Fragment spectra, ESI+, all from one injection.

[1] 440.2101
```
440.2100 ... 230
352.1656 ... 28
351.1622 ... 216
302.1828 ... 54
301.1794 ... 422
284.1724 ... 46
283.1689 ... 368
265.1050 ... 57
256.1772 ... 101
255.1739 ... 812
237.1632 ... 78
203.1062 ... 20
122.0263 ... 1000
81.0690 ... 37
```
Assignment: Tentative composition C22H34NO6S+. Energy setting: 25.
Peak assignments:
  m/z 440.2100 C22H34NO6S+ precursor
  m/z 351.1622 C19H27O4S+ loss of C3H7NO2
  m/z 301.1794 C19H25O3+
  m/z 283.1689 C19H23O2+
  m/z 255.1739 C18H23O+
  m/z 237.1632 C18H21+
  m/z 122.0263 C3H8NO2S+

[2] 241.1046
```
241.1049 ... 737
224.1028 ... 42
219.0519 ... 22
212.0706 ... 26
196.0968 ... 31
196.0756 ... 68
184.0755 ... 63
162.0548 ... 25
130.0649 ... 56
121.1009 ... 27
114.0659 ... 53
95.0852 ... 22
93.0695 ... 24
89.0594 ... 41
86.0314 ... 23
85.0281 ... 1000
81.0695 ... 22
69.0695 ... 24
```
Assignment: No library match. Formula: undetermined. Fragments with one fitting formula: 130.0649 C9H8N+, 114.0659 C4H8N3O+, 85.0281 C4H5O2+. Energy setting: 25.

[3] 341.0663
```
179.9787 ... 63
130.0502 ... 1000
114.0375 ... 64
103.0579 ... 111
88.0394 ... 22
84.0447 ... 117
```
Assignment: Tentatively Thujan-3-ol, CC(=O)NC(CSC(S)=NCCCC[S+](C)[O-])C(=O)O (C11H20N2O4S3, [M+H]+). Energy setting: 25.
Possible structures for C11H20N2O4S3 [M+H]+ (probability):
  Thujan-3-ol, CC(=O)NC(CSC(S)=NCCCC[S+](C)[O-])C(=O)O: 0.64
  other: 0.36
Peak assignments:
  m/z 179.9787 C4H6NO3S2+
  m/z 130.0502 C5H8NO3+
  m/z 114.0375 C5H8NS+
  m/z 103.0579 C5H11S+
  m/z 84.0447 C4H6NO+

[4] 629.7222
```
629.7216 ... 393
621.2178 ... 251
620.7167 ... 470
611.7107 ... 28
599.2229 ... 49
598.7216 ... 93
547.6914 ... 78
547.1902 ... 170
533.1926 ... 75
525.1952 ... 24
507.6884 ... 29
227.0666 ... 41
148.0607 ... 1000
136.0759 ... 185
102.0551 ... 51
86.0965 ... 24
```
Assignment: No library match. Formula: undetermined. Fragments with one fitting formula: 148.0607 C5H10NO4+, 136.0759 C8H10NO+, 102.0551 C4H8NO2+. Energy setting: 10.

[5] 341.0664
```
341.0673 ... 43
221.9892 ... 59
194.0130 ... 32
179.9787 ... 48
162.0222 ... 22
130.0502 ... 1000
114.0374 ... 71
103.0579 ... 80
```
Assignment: Tentatively Thujan-3-ol, CC(=O)NC(CSC(S)=NCCCC[S+](C)[O-])C(=O)O (C11H20N2O4S3, [M+H]+). Energy setting: 15.
Possible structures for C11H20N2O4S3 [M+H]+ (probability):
  Thujan-3-ol, CC(=O)NC(CSC(S)=NCCCC[S+](C)[O-])C(=O)O: 0.64
  other: 0.36
Peak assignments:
  m/z 341.0673 C11H21N2O4S3+ precursor
  m/z 221.9892 C6H8NO4S2+
  m/z 179.9787 C4H6NO3S2+
  m/z 130.0502 C5H8NO3+
  m/z 114.0374 C5H8NS+
  m/z 103.0579 C5H11S+

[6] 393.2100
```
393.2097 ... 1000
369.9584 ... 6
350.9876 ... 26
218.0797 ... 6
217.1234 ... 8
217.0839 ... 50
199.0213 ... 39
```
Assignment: The ion is C16H34NaO9+. Another ion of the same compound would help confirm this. Energy setting: 15.

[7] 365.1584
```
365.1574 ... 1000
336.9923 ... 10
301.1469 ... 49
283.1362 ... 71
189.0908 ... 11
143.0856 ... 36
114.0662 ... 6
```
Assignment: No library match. Formula: undetermined. Fragments with one fitting formula: 143.0856 C11H11+, 114.0662 C4H8N3O+. Energy setting: 20.

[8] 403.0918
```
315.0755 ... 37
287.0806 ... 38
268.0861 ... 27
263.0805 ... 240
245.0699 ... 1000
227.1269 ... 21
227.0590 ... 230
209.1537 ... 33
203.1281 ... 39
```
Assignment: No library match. Formula candidates: C14H19N4O8S+, score 0.09. Neutral losses: C6H8O6 to 227.0590. Energy setting: 30.

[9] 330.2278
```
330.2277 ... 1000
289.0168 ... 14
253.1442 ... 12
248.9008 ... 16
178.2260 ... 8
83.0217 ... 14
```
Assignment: The ion is C17H32NO5+. A better scan would help confirm this. Energy setting: 10.

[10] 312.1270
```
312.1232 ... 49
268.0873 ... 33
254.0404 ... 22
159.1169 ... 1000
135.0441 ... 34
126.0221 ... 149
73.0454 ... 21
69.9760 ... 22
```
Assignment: Tentative composition C15H22NO4S+. Another ion of the same compound would help confirm this. Energy setting: 30.
Peak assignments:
  m/z 312.1232 C15H22NO4S+ precursor
  m/z 159.1169 C12H15+
  m/z 126.0221 C2H8NO3S+

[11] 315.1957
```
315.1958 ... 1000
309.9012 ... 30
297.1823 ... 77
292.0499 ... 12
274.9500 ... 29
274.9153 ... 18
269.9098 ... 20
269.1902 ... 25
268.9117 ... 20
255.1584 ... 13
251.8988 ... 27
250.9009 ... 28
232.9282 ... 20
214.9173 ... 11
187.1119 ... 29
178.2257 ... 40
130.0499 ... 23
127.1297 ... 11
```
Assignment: Ion C20H27O3+, likely [M+H]+ of C20H26O3; structure open. Energy setting: 10.

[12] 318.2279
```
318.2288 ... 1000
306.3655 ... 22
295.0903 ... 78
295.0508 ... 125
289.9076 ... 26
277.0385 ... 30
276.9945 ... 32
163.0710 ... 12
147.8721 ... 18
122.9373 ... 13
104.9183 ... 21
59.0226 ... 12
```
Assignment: The ion is C16H32NO5+. A better scan would help confirm this. Energy setting: 10.

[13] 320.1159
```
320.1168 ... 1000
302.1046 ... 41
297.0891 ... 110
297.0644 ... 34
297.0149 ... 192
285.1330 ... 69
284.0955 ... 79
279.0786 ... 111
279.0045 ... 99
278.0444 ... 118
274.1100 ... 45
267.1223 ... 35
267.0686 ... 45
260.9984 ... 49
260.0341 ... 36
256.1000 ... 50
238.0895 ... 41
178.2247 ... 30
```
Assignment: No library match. Formula: undetermined. Neutral losses: H2O to 302.1046, 2 H2O to 284.0955, CH2O2 to 274.1100, CH2O2 + H2O to 256.1000. Energy setting: 10.

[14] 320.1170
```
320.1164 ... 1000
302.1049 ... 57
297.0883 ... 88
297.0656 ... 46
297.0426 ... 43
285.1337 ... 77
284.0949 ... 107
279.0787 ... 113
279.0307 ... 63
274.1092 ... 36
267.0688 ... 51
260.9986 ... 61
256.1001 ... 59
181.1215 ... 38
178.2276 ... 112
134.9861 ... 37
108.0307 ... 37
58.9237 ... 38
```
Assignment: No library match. Formula: undetermined. Neutral losses: 2 H2O to 284.0949, CH2O2 + H2O to 256.1001. Energy setting: 10.

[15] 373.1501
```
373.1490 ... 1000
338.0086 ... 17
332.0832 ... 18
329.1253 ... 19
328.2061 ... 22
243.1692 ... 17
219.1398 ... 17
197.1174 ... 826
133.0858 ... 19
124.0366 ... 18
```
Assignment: Ion C17H25O9+, likely [M+H]+ of C17H24O9; structure open. A better scan would help confirm this. Energy setting: 10.
Peak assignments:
  m/z 373.1490 C17H25O9+ precursor
  m/z 197.1174 C11H17O3+

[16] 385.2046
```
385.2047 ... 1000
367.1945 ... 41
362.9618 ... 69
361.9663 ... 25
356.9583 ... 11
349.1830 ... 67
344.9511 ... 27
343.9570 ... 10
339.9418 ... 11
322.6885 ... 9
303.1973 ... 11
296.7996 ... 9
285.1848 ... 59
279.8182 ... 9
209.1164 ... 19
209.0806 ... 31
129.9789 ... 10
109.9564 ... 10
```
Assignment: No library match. Formula: undetermined. Neutral losses: H2O to 367.1945, 2 H2O to 349.1830. Energy setting: 10.

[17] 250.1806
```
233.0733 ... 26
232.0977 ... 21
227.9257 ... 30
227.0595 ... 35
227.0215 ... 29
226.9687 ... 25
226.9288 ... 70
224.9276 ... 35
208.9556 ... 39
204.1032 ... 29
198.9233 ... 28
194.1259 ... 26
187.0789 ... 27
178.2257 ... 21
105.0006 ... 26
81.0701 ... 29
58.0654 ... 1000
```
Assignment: Tentatively N,O-Desmethyltramadol, CN(C)CC1CCCCC1(O)c1cccc(O)c1 (C15H23NO2, [M+H]+). Energy setting: 30.
Possible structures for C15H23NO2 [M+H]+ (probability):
  N,O-Desmethyltramadol, CN(C)CC1CCCCC1(O)c1cccc(O)c1: 0.69
  other: 0.31
Peak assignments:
  m/z 58.0654 C3H8N+

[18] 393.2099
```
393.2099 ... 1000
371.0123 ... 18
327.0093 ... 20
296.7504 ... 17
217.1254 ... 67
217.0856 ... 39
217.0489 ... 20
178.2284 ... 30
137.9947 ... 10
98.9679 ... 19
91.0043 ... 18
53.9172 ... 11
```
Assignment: The ion is C16H34NaO9+. Another ion of the same compound would help confirm this. Energy setting: 10.

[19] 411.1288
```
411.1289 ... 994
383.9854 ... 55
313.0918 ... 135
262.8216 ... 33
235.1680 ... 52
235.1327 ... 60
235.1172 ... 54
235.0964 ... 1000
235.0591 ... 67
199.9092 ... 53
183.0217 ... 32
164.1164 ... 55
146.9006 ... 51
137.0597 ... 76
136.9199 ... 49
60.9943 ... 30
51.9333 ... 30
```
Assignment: Ion C19H23O10+, likely [M+H]+ of C19H22O10; structure open. A better scan would help confirm this. Energy setting: 10.
Peak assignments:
  m/z 411.1289 C19H23O10+ precursor
  m/z 313.0918 C14H17O8+ loss of C5H6O2
  m/z 235.1327 C14H19O3+
  m/z 235.0964 C13H15O4+
  m/z 137.0597 C8H9O2+

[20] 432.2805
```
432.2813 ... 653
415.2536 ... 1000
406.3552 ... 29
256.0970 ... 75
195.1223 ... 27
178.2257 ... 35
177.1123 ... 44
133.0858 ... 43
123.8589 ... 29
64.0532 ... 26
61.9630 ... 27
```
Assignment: [M+NH4]+ of C18H38O10, probably Nonaethylene glycol, OCCOCCOCCOCCOCCOCCOCCOCCOCCO. Likely class: Organooxygen compounds. A better scan would help confirm this. Energy setting: 10.
Possible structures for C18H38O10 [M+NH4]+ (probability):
  Nonaethylene glycol, OCCOCCOCCOCCOCCOCCOCCOCCOCCO: 0.71
  other: 0.29
Peak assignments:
  m/z 432.2813 C18H42NO10+ precursor
  m/z 415.2536 C18H39O10+ loss of NH3
  m/z 177.1123 C8H17O4+ from *CCOCCOCCOCCO
  m/z 133.0858 C6H13O3+ from *CCOCCOCCO

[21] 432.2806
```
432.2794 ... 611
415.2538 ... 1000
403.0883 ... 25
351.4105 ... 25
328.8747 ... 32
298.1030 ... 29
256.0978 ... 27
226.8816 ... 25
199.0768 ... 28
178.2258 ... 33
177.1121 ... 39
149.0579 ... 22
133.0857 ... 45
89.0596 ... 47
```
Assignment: [M+NH4]+ of C18H38O10, probably Nonaethylene glycol, OCCOCCOCCOCCOCCOCCOCCOCCOCCO. Energy setting: 10.
Possible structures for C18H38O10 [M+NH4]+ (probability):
  Nonaethylene glycol, OCCOCCOCCOCCOCCOCCOCCOCCOCCO: 0.85
  other: 0.15
Peak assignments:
  m/z 432.2794 C18H42NO10+ precursor
  m/z 415.2538 C18H39O10+ loss of NH3
  m/z 133.0857 C6H13O3+ from *CCOCCOCCO
  m/z 89.0596 C4H9O2+ from *CCOCCO

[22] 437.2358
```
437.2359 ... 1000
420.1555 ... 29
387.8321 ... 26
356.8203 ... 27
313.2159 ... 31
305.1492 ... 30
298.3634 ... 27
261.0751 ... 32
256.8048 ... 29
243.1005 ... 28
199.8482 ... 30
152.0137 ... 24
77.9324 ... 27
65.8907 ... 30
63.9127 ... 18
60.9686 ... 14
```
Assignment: The ion is C18H38NaO10+. Another ion of the same compound would help confirm this. Energy setting: 10.

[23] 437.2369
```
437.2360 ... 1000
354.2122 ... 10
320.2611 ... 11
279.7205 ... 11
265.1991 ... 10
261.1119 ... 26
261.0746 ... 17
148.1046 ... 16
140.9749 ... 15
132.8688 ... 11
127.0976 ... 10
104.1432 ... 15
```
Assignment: Tentative composition C18H38NaO10+. Another ion of the same compound would help confirm this. Energy setting: 10.

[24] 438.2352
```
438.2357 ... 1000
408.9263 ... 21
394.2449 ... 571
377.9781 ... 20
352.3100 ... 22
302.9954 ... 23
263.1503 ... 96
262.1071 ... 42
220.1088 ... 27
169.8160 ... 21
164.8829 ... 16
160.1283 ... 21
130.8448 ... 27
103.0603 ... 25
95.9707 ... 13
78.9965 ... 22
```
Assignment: Ion C20H32N5O6+, likely [M+H]+ of C20H31N5O6; structure open. A better scan would help confirm this. Energy setting: 10.
Peak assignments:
  m/z 438.2357 C20H32N5O6+ precursor
  m/z 394.2449 C19H32N5O4+ loss of CO2
  m/z 262.1071 C14H16NO4+
  m/z 220.1088 C11H14N3O2+

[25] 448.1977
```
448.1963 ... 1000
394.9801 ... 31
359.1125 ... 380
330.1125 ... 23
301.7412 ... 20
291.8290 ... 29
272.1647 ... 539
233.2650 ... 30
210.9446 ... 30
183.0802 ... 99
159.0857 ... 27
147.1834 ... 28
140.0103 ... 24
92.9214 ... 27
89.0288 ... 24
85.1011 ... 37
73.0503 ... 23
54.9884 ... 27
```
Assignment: Tentative composition C23H30NO8+. Energy setting: 10.
Peak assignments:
  m/z 448.1963 C23H30NO8+ precursor
  m/z 359.1125 C19H19O7+ loss of C4H11NO
  m/z 330.1125 C21H16NO3+
  m/z 272.1647 C17H22NO2+
  m/z 183.0802 C13H11O+
  m/z 85.1011 C6H13+

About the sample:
Study organism: Homo sapiens
Data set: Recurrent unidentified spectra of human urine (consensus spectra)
